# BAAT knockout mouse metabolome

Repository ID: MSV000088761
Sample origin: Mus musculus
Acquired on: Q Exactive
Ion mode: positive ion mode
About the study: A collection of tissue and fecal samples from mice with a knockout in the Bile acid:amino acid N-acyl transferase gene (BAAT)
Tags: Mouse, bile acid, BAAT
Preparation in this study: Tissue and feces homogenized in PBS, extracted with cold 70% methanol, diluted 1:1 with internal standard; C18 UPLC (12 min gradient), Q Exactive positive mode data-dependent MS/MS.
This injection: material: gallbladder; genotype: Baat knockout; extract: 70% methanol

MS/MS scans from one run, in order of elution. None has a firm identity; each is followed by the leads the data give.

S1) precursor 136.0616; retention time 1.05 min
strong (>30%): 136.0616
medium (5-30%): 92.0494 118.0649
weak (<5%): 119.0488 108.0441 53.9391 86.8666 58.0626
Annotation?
The ion is C5H6N5+. This scan alone may not settle the call.

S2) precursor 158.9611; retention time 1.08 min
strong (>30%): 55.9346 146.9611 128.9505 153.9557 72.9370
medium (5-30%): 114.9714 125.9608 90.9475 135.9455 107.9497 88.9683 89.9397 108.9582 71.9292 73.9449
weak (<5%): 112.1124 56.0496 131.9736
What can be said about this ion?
Likely inorganic or metal-containing ion.

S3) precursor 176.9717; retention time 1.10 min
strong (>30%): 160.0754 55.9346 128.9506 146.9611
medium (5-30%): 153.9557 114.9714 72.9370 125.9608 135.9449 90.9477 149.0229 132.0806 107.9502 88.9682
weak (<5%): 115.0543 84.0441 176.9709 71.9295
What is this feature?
Probably not a sample metabolite as such: iron adduct ion, FeC3H7NO4+.

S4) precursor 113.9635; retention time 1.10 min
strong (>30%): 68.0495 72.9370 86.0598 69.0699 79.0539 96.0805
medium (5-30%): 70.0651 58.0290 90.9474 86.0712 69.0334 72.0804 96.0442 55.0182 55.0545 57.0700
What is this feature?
Probably not a sample metabolite as such: iron adduct ion, FeC2H4NO+.

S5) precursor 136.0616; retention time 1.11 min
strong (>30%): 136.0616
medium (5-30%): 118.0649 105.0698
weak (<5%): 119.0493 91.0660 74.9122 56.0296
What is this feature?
Best ion formula, uncertain: C5H6N5+.

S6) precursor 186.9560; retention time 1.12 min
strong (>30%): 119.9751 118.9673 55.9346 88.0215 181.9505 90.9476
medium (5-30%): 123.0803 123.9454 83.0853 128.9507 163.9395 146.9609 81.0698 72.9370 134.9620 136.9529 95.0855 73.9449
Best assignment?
Likely inorganic or metal-containing ion.

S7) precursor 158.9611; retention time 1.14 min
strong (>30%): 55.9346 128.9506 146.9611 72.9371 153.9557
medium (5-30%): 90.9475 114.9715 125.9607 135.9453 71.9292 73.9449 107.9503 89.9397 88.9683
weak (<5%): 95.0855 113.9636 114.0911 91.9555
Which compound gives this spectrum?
Likely inorganic or metal-containing ion.

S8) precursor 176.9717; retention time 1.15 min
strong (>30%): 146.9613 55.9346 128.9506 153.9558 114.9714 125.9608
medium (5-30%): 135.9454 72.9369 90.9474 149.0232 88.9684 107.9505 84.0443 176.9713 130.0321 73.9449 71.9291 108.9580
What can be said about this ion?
Likely inorganic or metal-containing ion.

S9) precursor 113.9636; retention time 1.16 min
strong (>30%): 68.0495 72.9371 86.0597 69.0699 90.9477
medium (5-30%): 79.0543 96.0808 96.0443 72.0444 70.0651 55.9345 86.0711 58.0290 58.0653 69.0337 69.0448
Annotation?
Probably not a sample metabolite as such: iron adduct ion, FeC2H4NO+.

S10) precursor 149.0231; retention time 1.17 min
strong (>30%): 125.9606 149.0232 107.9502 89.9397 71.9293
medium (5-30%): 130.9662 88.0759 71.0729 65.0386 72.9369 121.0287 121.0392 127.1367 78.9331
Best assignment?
Likely inorganic or metal-containing ion.

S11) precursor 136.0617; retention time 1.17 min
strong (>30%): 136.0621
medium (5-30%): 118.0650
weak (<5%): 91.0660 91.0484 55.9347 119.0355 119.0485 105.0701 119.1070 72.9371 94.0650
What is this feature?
The ion is C5H6N5+.

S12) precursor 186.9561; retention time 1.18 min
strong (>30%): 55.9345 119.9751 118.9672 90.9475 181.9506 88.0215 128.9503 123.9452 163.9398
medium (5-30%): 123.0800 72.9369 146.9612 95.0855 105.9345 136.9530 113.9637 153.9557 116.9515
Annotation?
Likely inorganic or metal-containing ion.

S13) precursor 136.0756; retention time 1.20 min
strong (>30%): 118.0650 [C8H8N+ (H2O lost)] 136.0754 [C8H10NO+ (precursor)]
medium (5-30%): 119.0487 [C8H7O+ (NH3 lost)] 91.0685 91.0628 91.0483 55.9345 72.9371 105.0698 79.9782
Which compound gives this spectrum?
The ion is C8H10NO+. This scan alone may not settle the call.

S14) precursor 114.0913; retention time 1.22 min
strong (>30%): 114.0912 [C6H12NO+ (precursor)]
medium (5-30%): 72.9371 86.0599 [C4H8NO+ (C2H4 lost)] 68.0494 [C4H6N+ (C2H6O lost)] 90.9475 69.0697 [C5H9+ (CH3NO lost)] 96.0807 [C6H10N+ (H2O lost)] 79.0541 [C6H7+ (H2O + NH3 lost)]
weak (<5%): 108.9580 70.0649 [C4H8N+ (C2H4O lost)] 58.0653 [C3H8N+ (C3H4O lost)] 72.0444 [C3H6NO+ (C3H6 lost)] 55.9345 58.0287 [C2H4NO+ (C4H8 lost)] 69.0336 [C4H5O+ (C2H7N lost)] 55.0182 [C3H3O+ (C3H9N lost)] 86.0964 [C5H12N+ (CO lost)] 96.0443
What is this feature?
C6H12NO+; most likely C6H11NO as [M+H]+. No structure assigned.
Candidates for C6H11NO [M+H]+, with the chance of each: Caprolactam, OC1=NCCCCC1 42%; cyclopentanecarboxamide, NC(=O)C1CCCC1 3%; 2-hydroxyhexanenitrile, CCCCC(O)C#N 3%; not listed 52%

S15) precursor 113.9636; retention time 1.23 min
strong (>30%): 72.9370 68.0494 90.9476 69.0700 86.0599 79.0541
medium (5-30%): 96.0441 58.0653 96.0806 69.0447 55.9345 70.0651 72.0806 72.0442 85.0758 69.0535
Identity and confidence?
Probably not a sample metabolite as such: iron adduct ion, FeC2H4NO+.

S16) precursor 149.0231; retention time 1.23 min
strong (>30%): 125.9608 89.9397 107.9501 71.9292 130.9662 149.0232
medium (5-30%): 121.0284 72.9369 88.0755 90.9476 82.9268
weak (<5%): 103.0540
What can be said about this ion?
Likely inorganic or metal-containing ion.

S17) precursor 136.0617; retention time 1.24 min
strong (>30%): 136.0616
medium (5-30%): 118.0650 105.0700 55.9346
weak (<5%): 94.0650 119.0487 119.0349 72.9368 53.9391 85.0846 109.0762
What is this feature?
Best ion formula, uncertain: C5H6N5+.

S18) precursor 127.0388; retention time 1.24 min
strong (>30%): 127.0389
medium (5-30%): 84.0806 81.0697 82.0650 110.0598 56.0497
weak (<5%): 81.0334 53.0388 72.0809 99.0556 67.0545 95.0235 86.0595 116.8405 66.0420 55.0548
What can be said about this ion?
Neutral losses: CH2O2 to 81.0334, C2H2O3 to 53.0388. Small ions: 95.0235 C4H3N2O+, 81.0334 C5H5O+, 67.0545 C5H7+, 55.0548 C4H7+, 53.0388 C4H5+.

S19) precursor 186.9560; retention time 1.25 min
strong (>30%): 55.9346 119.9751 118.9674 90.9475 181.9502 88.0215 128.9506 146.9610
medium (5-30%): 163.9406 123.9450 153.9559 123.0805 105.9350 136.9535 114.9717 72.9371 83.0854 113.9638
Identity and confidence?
Likely inorganic or metal-containing ion.

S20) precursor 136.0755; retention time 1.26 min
strong (>30%): 136.0755 [C8H10NO+ (precursor)] 118.0651 [C8H8N+ (H2O lost)]
medium (5-30%): 55.9346 91.0484 119.0491 [C8H7O+ (NH3 lost)] 90.9478 72.9372 94.0400 119.0345 59.9329 87.0889 129.1485 56.0858
Identity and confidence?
The ion is C8H10NO+. This scan alone may not settle the call.

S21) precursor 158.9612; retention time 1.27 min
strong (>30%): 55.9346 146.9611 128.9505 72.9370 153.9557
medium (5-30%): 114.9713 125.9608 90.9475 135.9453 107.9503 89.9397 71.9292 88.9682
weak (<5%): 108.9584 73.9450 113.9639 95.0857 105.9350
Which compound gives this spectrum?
Likely inorganic or metal-containing ion.

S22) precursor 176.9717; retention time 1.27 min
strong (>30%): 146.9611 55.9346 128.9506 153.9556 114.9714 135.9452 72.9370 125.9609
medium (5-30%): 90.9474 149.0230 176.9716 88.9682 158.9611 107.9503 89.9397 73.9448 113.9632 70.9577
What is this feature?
Likely inorganic or metal-containing ion.

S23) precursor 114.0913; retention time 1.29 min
strong (>30%): 114.0912 [C6H12NO+ (precursor)]
medium (5-30%): 72.9370 68.0495 [C4H6N+ (C2H6O lost)] 90.9476 86.0598 [C4H8NO+ (C2H4 lost)] 69.0698 [C5H9+ (CH3NO lost)] 55.9345
weak (<5%): 79.0541 [C6H7+ (H2O + NH3 lost)] 70.0650 [C4H8N+ (C2H4O lost)] 96.0805 [C6H10N+ (H2O lost)] 58.0653 [C3H8N+ (C3H4O lost)] 69.0335 [C4H5O+ (C2H7N lost)] 96.0441 108.9581 97.0645 [C6H9O+ (NH3 lost)] 72.0441 [C3H6NO+ (C3H6 lost)] 86.0709 72.0809 [C4H10N+ (C2H2O lost)]
Best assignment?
C6H12NO+; most likely C6H11NO as [M+H]+. No structure assigned.
Candidates for C6H11NO [M+H]+, with the chance of each: Caprolactam, OC1=NCCCCC1 43%; cyclopentanecarboxamide, NC(=O)C1CCCC1 3%; 2-hydroxyhexanenitrile, CCCCC(O)C#N 3%; not listed 51%

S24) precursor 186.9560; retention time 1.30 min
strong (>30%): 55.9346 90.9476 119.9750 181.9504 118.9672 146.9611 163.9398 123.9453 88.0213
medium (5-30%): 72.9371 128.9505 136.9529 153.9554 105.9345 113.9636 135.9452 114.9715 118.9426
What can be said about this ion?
Likely inorganic or metal-containing ion.

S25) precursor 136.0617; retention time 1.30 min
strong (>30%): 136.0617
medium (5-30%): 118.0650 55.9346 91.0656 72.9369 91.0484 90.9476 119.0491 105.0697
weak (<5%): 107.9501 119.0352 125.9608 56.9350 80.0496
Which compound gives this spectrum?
Best ion formula, uncertain: C5H6N5+.
